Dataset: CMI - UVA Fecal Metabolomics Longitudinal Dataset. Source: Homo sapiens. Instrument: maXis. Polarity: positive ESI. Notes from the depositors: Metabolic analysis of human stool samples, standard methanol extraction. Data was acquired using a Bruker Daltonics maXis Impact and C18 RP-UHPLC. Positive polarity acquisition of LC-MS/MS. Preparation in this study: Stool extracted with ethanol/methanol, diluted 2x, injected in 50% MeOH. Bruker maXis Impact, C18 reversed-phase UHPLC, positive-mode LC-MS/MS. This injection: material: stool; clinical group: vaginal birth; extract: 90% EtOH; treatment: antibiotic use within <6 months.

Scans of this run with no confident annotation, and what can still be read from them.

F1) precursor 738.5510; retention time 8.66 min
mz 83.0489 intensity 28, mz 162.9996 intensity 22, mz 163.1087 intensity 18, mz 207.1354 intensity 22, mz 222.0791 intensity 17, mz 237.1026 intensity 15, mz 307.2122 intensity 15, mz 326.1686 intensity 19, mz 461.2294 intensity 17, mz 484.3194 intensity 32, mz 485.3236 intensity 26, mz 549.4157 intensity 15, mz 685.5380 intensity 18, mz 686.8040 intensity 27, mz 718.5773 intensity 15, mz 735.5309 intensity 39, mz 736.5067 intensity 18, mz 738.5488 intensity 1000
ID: Tentative composition C40H77NNaO9+. Another ion of the same compound would help confirm this.

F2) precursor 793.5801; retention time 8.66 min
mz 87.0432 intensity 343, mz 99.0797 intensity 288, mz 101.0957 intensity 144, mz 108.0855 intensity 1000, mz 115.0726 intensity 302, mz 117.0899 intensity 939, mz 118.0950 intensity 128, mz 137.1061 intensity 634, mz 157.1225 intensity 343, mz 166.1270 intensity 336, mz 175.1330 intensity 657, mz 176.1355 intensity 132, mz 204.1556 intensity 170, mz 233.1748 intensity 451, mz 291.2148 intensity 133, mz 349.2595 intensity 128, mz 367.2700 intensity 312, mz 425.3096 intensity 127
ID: Low-mass fragments fit 101.0957 C6H13O+, 99.0797 C6H11O+. Formula: undetermined. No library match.

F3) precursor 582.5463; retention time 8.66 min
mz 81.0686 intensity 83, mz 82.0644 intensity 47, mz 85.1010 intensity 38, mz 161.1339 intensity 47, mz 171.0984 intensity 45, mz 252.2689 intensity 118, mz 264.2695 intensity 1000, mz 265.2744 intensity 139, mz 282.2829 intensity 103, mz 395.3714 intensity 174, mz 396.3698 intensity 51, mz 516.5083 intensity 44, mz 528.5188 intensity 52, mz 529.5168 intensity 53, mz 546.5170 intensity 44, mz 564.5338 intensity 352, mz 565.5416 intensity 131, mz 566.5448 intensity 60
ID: Ion formula C36H72NO4+; adduct and structure open. A better scan would help confirm this.

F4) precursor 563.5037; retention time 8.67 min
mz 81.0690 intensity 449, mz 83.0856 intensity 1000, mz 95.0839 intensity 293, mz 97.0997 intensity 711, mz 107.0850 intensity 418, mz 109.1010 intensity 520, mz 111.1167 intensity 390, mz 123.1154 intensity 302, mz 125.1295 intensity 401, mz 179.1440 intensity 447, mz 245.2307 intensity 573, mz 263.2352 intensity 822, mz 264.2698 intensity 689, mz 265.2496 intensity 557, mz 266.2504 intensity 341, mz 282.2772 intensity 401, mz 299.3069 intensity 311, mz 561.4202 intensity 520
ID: Tentative composition C36H67O4+. Much of the strong signal is not assigned to this ion.

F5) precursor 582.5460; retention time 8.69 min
mz 81.0699 intensity 125 C6H9+, mz 82.0640 intensity 55 C5H8N+, mz 83.0827 intensity 80, mz 133.0995 intensity 54, mz 169.1013 intensity 90 C13H13+, mz 252.2705 intensity 82, mz 264.2684 intensity 1000 C18H34N+, mz 265.2730 intensity 209, mz 282.2782 intensity 166 C18H36NO+, mz 337.0986 intensity 55, mz 395.3816 intensity 70, mz 423.3547 intensity 92, mz 516.5117 intensity 85 C35H66NO+ loss of CH6O3, mz 528.5076 intensity 128, mz 546.5386 intensity 142, mz 547.5287 intensity 94, mz 564.5380 intensity 462, mz 565.5450 intensity 183
ID: Likely the lipid Cer 36:1;O3 (C36H71NO4, [M+H]+). Confidence 0.75.

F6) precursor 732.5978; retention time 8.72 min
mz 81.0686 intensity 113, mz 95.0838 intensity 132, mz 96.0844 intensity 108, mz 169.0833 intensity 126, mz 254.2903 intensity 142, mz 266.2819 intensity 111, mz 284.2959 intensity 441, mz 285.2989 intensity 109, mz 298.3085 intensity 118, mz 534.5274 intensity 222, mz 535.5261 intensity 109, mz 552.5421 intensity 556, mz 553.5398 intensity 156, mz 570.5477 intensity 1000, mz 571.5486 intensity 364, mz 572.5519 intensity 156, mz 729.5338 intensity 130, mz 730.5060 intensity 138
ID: Ion formula C41H82NO9+; adduct and structure open. A better scan would help confirm this.

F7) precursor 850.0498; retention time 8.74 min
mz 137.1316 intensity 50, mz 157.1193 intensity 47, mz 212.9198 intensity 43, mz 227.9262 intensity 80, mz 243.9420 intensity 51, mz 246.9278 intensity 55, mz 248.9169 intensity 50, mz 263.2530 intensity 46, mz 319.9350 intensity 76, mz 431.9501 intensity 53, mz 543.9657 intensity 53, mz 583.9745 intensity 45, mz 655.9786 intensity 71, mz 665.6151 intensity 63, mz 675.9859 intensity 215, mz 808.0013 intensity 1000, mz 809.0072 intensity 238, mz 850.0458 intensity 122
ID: Precursor loses C3H6 to 808.0013. Low-mass fragments fit 137.1316 C10H17+. Formula: undetermined. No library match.

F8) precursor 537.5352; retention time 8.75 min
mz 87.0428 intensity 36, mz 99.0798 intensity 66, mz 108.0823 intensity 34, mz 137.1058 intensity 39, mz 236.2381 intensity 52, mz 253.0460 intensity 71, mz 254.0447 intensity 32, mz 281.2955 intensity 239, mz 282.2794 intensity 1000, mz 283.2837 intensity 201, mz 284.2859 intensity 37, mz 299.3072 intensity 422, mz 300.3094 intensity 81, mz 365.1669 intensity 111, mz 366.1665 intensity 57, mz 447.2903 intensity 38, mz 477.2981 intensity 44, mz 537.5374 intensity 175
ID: Tentative composition C34H69N2O2+. A better scan would help confirm this.

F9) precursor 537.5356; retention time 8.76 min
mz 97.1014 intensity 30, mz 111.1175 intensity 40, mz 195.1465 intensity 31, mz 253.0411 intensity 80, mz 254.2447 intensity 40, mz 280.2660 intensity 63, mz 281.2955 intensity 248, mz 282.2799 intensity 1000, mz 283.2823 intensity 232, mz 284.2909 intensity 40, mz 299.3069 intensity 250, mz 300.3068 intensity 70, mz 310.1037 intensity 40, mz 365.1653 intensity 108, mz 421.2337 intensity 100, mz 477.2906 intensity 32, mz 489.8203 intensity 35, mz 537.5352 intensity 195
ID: Tentative composition C34H69N2O2+. A better scan would help confirm this.

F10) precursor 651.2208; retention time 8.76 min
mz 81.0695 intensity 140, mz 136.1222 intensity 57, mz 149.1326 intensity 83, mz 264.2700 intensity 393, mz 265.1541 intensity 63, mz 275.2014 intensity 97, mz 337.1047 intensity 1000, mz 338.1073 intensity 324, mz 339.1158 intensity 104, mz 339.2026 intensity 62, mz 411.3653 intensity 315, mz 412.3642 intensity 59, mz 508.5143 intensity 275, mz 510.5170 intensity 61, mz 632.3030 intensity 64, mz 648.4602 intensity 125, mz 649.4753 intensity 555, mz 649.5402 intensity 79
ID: Tentative composition C36H36NaO10+. A better scan would help confirm this.

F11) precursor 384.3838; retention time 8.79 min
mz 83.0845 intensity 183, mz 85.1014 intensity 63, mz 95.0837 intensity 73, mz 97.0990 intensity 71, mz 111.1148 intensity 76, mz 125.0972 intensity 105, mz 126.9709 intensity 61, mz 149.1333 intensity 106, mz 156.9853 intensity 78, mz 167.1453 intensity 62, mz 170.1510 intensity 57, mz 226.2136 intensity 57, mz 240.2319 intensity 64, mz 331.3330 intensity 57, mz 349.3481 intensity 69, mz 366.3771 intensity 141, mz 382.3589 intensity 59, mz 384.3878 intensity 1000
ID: Low-mass fragments fit 85.1014 C6H13+. Formula: undetermined. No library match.

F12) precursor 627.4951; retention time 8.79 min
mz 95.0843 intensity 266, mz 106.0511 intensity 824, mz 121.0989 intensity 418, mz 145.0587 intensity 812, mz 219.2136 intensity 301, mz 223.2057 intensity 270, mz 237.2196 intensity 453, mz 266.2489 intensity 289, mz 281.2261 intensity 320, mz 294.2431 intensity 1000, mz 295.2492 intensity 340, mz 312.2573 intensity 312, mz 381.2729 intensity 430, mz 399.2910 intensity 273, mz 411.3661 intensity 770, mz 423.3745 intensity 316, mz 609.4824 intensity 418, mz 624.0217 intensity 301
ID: Precursor loses H2O to 609.4824. Formula: undetermined. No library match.

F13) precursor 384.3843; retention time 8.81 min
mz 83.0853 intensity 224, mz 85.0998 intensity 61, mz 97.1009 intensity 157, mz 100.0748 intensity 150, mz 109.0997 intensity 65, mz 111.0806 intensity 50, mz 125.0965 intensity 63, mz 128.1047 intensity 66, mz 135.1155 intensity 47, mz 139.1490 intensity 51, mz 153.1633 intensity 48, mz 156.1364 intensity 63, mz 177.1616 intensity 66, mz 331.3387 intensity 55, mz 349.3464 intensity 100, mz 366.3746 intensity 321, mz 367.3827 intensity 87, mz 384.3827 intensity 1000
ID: Ion formula C24H50NO2+; adduct and structure open. A better scan would help confirm this.

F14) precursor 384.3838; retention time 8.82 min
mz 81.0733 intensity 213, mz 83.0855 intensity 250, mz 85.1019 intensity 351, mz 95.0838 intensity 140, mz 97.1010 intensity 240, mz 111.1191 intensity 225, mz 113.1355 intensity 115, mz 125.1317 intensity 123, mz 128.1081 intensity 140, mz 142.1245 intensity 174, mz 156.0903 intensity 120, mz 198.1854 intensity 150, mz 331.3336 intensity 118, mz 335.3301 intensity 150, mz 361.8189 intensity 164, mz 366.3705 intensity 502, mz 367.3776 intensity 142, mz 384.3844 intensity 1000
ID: Ion formula C24H50NO2+; adduct and structure open.

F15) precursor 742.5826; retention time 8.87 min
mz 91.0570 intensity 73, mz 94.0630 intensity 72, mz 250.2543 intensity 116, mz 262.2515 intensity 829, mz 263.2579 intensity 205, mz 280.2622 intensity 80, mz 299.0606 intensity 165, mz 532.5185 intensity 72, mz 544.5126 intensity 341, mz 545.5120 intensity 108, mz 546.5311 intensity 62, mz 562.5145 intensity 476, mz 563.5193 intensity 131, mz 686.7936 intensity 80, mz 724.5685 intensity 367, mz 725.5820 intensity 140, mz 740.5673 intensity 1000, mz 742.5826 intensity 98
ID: Ion formula C42H80NO9+; adduct and structure open. A better scan would help confirm this.
